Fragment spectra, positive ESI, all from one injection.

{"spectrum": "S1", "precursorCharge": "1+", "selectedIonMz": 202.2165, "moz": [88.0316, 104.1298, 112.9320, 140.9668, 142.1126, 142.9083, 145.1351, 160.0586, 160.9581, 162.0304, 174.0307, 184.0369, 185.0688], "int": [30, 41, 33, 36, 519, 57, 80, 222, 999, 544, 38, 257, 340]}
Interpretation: Best ion formula, uncertain: C12H28NO+. A better scan would help confirm this. Some main peaks are unassigned, so the spectrum may be mixed. It comes off at 2.7 min.

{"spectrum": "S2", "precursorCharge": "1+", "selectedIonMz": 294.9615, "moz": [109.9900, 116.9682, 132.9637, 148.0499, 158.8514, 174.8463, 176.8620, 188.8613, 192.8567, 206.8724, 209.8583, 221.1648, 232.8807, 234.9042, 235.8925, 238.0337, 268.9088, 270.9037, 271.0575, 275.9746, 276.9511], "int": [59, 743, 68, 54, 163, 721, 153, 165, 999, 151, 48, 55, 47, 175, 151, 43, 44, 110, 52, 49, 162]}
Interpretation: Likely inorganic or metal-containing ion. It comes off at 2.7 min.

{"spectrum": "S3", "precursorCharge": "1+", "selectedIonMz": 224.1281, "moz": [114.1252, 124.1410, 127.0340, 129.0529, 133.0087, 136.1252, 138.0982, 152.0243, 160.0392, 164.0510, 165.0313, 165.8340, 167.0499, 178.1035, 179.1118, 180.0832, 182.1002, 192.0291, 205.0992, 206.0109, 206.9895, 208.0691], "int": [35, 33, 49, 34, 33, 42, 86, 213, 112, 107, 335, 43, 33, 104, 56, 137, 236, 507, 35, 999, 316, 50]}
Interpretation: Best ion formula, uncertain: C12H18NO3+. A better scan would help confirm this. Some main peaks are unassigned, so the spectrum may be mixed. It comes off at 2.8 min.

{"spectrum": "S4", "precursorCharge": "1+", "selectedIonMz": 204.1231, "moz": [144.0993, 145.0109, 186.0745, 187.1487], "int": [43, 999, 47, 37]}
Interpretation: Best ion formula, uncertain: C9H18NO4+. Some main peaks are unassigned, so the spectrum may be mixed. It comes off at 2.9 min.

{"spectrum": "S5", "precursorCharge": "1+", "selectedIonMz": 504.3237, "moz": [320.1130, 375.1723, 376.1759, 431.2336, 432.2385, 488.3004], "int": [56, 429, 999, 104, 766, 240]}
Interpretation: Best ion formula, uncertain: C29H47NO4P+. This ion alone may not settle the call. It comes off at 2.9 min.

{"spectrum": "S6", "precursorCharge": "1+", "selectedIonMz": 449.1490, "moz": [99.0265, 147.1168, 155.0104, 260.9927, 337.0241, 393.0870, 449.1499], "int": [55, 48, 42, 226, 544, 999, 275], "ann": ["", "C11H15+", "C3H8O5P+", "C5H11O8P2+", "C11H15O8P2+", "C15H23O8P2+ (C4H8 lost)", "C19H31O8P2+ precursor"]}
Interpretation: C19H31O8P2+; most likely C19H30O8P2 as [M+H]+. No structure assigned. It comes off at 2.9 min.
Chance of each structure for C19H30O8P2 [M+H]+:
  CC(C)(C)c1ccc(OP2(=O)OCC3(COP(=O)(O)OC3)CO2)c(C(C)(C)C)c1 0.51
  other 0.49

{"spectrum": "S7", "precursorCharge": "1+", "selectedIonMz": 466.1751, "moz": [213.0515, 214.0555, 259.0128, 260.0164, 330.0983, 337.0235, 359.1093, 376.1448, 376.7922, 393.0864, 410.0661, 433.1514, 449.1501, 466.1800], "int": [181, 79, 162, 77, 44, 298, 36, 34, 37, 999, 117, 32, 81, 46], "ann": ["", "", "C6H13O7P2+", "", "", "C11H15O8P2+", "", "", "", "C15H23O8P2+ (C4H11N lost)", "", "", "C19H31O8P2+ (NH3 lost)", "C19H34NO8P2+ precursor"]}
Interpretation: Best ion formula, uncertain: C19H34NO8P2+. This ion alone may not settle the call. It comes off at 3.0 min.

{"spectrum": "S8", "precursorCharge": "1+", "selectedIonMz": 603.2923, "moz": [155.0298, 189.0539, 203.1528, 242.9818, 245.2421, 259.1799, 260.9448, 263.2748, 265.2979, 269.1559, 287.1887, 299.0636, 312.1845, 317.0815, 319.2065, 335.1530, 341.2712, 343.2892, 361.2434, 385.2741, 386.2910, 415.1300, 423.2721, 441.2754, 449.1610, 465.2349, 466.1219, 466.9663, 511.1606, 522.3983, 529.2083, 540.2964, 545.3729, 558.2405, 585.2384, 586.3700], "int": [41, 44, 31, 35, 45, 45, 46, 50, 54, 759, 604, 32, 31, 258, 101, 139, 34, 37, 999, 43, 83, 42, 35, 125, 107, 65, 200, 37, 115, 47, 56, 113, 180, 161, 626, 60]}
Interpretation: Best ion formula, uncertain: C29H48O11P+. A better scan would help confirm this. It comes off at 3.1 min.

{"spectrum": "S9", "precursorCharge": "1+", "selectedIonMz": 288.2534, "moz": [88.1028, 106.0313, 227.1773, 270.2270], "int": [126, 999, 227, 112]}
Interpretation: Best ion formula, uncertain: C16H34NO3+. A better scan would help confirm this. Some main peaks are unassigned, so the spectrum may be mixed. It comes off at 3.2 min.

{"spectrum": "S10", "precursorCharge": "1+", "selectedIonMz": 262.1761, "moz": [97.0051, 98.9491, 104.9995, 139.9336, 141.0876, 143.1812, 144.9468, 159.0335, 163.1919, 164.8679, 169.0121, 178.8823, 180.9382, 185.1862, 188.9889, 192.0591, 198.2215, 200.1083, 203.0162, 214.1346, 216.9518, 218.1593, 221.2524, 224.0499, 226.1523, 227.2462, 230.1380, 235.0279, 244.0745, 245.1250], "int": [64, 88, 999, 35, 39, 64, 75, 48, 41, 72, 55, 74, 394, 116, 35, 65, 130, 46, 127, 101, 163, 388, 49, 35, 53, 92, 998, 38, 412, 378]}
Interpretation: Best ion formula, uncertain: C11H24N3O4+. A better scan would help confirm this. Some main peaks are unassigned, so the spectrum may be mixed. It comes off at 3.4 min.

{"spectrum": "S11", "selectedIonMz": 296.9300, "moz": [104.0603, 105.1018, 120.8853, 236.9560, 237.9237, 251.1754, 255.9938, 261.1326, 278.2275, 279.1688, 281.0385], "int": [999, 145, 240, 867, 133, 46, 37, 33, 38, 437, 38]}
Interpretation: Likely inorganic or metal-containing ion. A better scan would help confirm this. It comes off at 3.5 min.

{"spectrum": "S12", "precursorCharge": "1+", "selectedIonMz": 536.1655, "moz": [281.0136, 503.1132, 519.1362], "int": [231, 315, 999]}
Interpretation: Likely siloxane background ion. A better scan would help confirm this. It comes off at 3.6 min.

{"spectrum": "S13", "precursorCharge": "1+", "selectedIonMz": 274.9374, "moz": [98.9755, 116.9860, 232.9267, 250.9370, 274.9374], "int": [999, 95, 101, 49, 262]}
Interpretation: Likely inorganic or metal-containing ion. It comes off at 3.6 min.

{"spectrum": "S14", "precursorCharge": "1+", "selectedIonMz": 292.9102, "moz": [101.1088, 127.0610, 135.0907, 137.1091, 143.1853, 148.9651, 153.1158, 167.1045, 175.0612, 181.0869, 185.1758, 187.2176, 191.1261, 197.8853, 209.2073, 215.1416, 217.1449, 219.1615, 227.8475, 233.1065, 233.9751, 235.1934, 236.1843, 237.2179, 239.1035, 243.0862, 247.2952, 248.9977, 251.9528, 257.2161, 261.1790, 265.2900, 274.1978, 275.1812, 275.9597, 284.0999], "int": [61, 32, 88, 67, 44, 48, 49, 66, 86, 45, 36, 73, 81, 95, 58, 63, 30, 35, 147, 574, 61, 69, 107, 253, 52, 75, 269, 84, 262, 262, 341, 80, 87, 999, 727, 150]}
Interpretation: Likely inorganic or metal-containing ion. A better scan would help confirm this. It comes off at 3.7 min.

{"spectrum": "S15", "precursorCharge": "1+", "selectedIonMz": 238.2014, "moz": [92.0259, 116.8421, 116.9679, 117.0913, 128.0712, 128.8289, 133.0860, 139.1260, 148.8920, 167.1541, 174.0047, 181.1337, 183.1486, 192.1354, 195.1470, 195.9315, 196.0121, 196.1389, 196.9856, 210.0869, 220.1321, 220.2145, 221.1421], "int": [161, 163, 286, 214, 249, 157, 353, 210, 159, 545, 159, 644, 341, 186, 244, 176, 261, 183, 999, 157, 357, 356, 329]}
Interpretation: Low-mass fragments fit 167.1541 C10H19N2+. Formula: undetermined. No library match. It comes off at 3.8 min.

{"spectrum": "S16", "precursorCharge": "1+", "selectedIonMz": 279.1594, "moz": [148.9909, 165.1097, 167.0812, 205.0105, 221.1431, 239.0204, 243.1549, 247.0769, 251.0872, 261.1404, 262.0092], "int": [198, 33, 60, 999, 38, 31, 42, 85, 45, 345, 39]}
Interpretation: Best ion formula, uncertain: C16H23O4+. A better scan would help confirm this. Some main peaks are unassigned, so the spectrum may be mixed. It comes off at 3.8 min.

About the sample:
Sample origin: Mus musculus
Mass spectrometer: LTQ Orbitrap Velos
Material: lung
Treatment: mock infection (PBS)
Method: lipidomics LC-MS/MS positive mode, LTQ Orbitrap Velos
Time: 4 days
Study: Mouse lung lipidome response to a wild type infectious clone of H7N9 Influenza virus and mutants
